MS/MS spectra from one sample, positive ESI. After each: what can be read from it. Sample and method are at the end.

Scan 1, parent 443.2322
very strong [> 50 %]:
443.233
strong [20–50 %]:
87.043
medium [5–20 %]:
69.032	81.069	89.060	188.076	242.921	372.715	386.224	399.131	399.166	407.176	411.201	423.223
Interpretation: Best ion formula, uncertain: C28H31N2O3+. Eluted at 17.1 min.

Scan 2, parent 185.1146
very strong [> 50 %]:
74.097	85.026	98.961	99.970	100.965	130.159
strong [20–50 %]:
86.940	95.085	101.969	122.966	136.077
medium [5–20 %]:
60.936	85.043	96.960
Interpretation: By mass alone: 95.085 C7H11+. Eluted at 17.1 min.

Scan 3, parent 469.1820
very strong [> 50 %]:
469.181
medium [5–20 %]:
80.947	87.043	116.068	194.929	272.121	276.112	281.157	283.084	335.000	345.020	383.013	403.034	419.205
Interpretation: Best ion formula, uncertain: C24H30NaO8+. This scan alone may not settle the call. Eluted at 17.3 min.

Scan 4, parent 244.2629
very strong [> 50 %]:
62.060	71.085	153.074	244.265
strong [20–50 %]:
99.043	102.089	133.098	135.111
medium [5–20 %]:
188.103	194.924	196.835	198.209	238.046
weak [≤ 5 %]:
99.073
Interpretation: By mass alone: 71.085 C5H11+, 62.060 C2H8NO+. Eluted at 17.3 min.

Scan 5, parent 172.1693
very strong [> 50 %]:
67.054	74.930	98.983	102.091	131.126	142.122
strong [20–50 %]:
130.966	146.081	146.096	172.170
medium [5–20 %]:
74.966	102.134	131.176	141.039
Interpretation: Ion C10H22NO+, likely [M+H]+ of C10H21NO; structure open. Much of the strong signal is not assigned to this ion. Eluted at 17.4 min.

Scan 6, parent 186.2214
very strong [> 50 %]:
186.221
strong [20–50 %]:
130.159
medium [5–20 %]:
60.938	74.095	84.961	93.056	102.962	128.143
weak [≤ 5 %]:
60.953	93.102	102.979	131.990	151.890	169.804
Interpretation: Composition C12H28N+; not identified further. Eluted at 17.0 min.

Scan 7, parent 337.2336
very strong [> 50 %]:
305.208 [C17H30NaO3+]
strong [20–50 %]:
62.982
medium [5–20 %]:
82.945	83.083	121.028	121.060	133.090	151.113	157.100	207.099 [C10H16NaO3+]	241.106	306.214	307.184	337.231 [precursor]
Interpretation: Best ion formula, uncertain: C18H34NaO4+. This scan alone may not settle the call. Eluted at 17.2 min.
Candidates for C18H34O4 [M+Na]+, with the chance of each: Dibutyl sebacate, CCCCOC(=O)CCCCCCCCC(=O)OCCCC, p=0.15 | not listed, p=0.85

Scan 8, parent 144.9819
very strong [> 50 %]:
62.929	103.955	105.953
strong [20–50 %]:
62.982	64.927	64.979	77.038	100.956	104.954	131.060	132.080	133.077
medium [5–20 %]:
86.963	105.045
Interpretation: Likely inorganic or metal-containing ion. Eluted at 17.2 min.

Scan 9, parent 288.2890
very strong [> 50 %]:
106.086 [C4H12NO2+]	288.289 [precursor]
strong [20–50 %]:
88.075 [C4H10NO+]	90.975	104.070 [C4H10NO2+]
medium [5–20 %]:
70.065 [C4H8N+]	71.087	82.944	89.060	112.969	153.020	178.068	184.861	227.222
Interpretation: Composition C17H38NO2+; not identified further. Eluted at 17.1 min.
Candidates for C17H34O2 [M+NH4]+, with the chance of each: Methyl hexadecanoate, CCCCCCCCCCCCCCCC(=O)OC, p=0.30 | FA 17:0, CCCCCCCCCCCCCCCCC(=O)O, p=0.07 | not listed, p=0.63

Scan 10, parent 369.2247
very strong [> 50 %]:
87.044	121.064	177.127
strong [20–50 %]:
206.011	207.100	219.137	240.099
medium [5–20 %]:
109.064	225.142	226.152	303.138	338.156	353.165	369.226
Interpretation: By mass alone: 87.044 C4H7O2+. Ranked ion formulas (unconfirmed): C20H33O6+, score 0.15. Eluted at 17.0 min.

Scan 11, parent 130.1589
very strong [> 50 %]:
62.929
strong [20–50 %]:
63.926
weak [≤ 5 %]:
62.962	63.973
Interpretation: Best ion formula, uncertain: C8H20N+. May be an in-source fragment. Much of the strong signal is not assigned to this ion. Eluted at 17.0 min.

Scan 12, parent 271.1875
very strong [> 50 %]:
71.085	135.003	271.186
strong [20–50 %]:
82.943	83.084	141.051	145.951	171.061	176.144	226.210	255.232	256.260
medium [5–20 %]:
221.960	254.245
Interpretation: By mass alone: 71.085 C5H11+. Eluted at 17.3 min.

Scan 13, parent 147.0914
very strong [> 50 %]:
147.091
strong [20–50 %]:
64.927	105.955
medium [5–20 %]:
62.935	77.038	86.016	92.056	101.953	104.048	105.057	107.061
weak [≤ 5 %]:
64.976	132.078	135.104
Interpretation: Ion C9H11N2+, likely [M+H]+ of C9H10N2; structure open. Eluted at 17.1 min.

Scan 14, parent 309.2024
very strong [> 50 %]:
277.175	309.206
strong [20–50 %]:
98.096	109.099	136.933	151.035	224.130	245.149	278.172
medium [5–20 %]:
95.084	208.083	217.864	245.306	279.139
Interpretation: Neutral losses: CH4O to 277.175. By mass alone: 98.096 C6H12N+, 95.084 C7H11+. Eluted at 17.3 min.

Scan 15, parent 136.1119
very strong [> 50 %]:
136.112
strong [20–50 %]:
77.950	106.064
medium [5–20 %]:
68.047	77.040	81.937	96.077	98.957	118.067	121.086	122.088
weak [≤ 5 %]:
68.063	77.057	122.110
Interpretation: Composition C9H14N+; not identified further. Eluted at 17.1 min.

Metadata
Source: Homo sapiens
Mass spectrometer: 6540 Q-TOF LC/MS
This injection: material: MAIT cells (CD161+ TCR Va7.2+), intracellular extract; time: 16 h; treatment: anti-CD3/CD28 antibodies
Dataset: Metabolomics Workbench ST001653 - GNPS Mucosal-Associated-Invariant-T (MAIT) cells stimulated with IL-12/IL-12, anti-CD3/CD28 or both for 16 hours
